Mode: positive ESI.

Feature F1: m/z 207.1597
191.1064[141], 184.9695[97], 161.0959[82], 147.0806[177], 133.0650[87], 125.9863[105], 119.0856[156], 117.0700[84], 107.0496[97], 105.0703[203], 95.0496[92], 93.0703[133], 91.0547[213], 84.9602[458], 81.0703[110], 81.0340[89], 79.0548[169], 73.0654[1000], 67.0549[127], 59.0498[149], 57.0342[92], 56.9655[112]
Ion C10H23O4+, likely [M+H]+ of C10H22O4; structure open. Estimated probability 0.74. Retention time: 140 s.
Annotated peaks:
  57.0342 C3H5O+
  59.0498 C3H7O+
  67.0549 C5H7+
  73.0654 C4H9O+
  79.0548 C6H7+
  81.0340 C5H5O+
  81.0703 C6H9+
  91.0547 C7H7+
  93.0703 C7H9+
  95.0496 C6H7O+
  105.0703 C8H9+
  119.0856 C9H11+ loss of CH12O4

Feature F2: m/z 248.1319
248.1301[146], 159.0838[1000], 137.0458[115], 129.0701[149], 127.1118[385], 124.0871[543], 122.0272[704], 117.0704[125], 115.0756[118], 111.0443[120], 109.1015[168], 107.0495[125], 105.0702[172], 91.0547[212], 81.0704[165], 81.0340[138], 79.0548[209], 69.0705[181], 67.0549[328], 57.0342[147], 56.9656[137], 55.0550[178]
Best ion formula, uncertain: C11H22NO3S+. Estimated probability 0.63. Retention time: 139 s.
Annotated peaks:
  55.0550 C4H7+
  57.0342 C3H5O+
  67.0549 C5H7+
  69.0705 C5H9+
  79.0548 C6H7+
  81.0340 C5H5O+
  81.0704 C6H9+
  91.0547 C7H7+
  105.0702 C8H9+
  107.0495 C7H7O+
  109.1015 C8H13+
  111.0443 C6H7O2+
  115.0756 C6H11O2+
  117.0704 C9H9+
  122.0272 C3H8NO2S+
  127.1118 C8H15O+
  129.0701 C10H9+
  159.0838 C8H15OS+ loss of C3H7NO2
  248.1301 C11H22NO3S+ (precursor)

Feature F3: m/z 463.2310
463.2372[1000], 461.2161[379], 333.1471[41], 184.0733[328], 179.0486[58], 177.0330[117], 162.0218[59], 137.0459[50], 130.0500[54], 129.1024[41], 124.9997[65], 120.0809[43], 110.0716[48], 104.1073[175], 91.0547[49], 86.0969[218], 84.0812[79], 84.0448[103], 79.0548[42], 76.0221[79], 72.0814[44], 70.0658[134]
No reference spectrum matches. No formula scored well. Fragments with one fitting formula: 130.0500 C5H8NO3+, 120.0809 C8H10N+, 110.0716 C5H8N3+, 104.1073 C5H14NO+, 91.0547 C7H7+, 86.0969 C5H12N+, 84.0812 C5H10N+, 84.0448 C4H6NO+, 79.0548 C6H7+, 72.0814 C4H10N+, 70.0658 C4H8N+. Often a marker: 104.1073 (choline), 84.0812 (lysine or pipecolate immonium), 84.0448 (glutamate or glutamine fragment); isomers are possible. Retention time: 140 s.

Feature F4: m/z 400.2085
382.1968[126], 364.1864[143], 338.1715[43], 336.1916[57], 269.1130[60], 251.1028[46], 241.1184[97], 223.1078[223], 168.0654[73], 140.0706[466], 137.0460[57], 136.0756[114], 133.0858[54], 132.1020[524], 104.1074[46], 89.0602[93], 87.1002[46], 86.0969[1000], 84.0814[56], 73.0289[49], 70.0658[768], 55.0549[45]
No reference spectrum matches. Candidate ion formulas, none certain: C18H30N3O7+ (score 0.20, explains 94%). Fragments with one fitting formula: 89.0602 C4H9O2+, 86.0969 C5H12N+, 84.0814 C5H10N+, 70.0658 C4H8N+. Often a marker: 70.0658 (proline immonium); isomers are possible. Retention time: 139 s.

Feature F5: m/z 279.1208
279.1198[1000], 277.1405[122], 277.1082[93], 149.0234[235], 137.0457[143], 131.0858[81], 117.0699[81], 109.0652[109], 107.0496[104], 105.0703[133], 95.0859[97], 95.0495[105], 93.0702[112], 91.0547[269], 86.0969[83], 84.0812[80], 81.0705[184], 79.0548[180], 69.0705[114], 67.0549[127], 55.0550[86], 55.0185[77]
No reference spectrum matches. No formula scored well. Fragments with one fitting formula: 117.0699 C9H9+, 109.0652 C7H9O+, 107.0496 C7H7O+, 105.0703 C8H9+, 95.0859 C7H11+, 95.0495 C6H7O+, 93.0702 C7H9+, 91.0547 C7H7+, 86.0969 C5H12N+, 84.0812 C5H10N+, 81.0705 C6H9+, 79.0548 C6H7+, 69.0705 C5H9+, 67.0549 C5H7+, 55.0550 C4H7+, 55.0185 C3H3O+. Often a marker: 91.0547 (benzyl or tropylium), 84.0812 (lysine or pipecolate immonium); isomers are possible. Retention time: 139 s.

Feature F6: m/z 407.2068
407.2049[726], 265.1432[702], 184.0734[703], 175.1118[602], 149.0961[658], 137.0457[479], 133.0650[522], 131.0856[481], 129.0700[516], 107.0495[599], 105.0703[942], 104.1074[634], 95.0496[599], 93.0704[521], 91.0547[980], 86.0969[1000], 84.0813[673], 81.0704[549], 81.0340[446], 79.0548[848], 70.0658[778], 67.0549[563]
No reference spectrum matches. Candidate ion formulas, none certain: C23H27N4O3+ (score 0.37, explains 95%). Fragments with one fitting formula: 131.0856 C10H11+, 129.0700 C10H9+, 107.0495 C7H7O+, 105.0703 C8H9+, 104.1074 C5H14NO+, 95.0496 C6H7O+, 93.0704 C7H9+, 91.0547 C7H7+, 86.0969 C5H12N+, 84.0813 C5H10N+, 81.0704 C6H9+, 81.0340 C5H5O+, 79.0548 C6H7+, 70.0658 C4H8N+, 67.0549 C5H7+. Often a marker: 104.1074 (choline), 91.0547 (benzyl or tropylium), 84.0813 (lysine or pipecolate immonium); isomers are possible. Retention time: 138 s.

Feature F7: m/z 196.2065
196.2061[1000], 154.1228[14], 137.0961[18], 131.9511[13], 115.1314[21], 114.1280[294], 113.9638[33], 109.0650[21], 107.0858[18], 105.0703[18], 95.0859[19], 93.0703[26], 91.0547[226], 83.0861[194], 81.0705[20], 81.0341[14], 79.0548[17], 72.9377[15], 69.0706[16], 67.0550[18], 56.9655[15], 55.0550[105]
Ion C13H26N+, likely [M+H]+ of C13H25N; structure open. Estimated probability 0.81. Retention time: 138 s.
Possible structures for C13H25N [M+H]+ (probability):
  N,N-Dicyclohexylmethylamine, CN(C1CCCCC1)C1CCCCC1, p=15%
  other, p=85%
Annotated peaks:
  55.0550 C4H7+
  67.0550 C5H7+
  69.0706 C5H9+
  79.0548 C6H7+
  81.0705 C6H9+
  83.0861 C6H11+
  93.0703 C7H9+
  95.0859 C7H11+
  107.0858 C8H11+ loss of C5H15N
  114.1280 C7H16N+ loss of C6H10
  196.2061 C13H26N+ (precursor)

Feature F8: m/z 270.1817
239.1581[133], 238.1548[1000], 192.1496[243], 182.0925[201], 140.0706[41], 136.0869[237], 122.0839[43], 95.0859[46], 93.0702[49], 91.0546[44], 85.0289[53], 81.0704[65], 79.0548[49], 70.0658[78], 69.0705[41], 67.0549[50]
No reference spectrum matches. No formula scored well. Fragments with one fitting formula: 136.0869 C7H10N3+, 85.0289 C4H5O2+, 81.0704 C6H9+, 70.0658 C4H8N+, 67.0549 C5H7+. Retention time: 138 s.

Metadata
Organism: Mus musculus
Acquired on: Q Exactive
Preparation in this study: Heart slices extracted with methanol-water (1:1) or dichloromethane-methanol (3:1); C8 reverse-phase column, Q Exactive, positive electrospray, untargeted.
Extract: methanol-water (1:1)
Latitude and longitude as deposited: 35.19 N, 97.44 W
Material: heart slices
Method: C8 column, positive mode, Q Exactive
Project: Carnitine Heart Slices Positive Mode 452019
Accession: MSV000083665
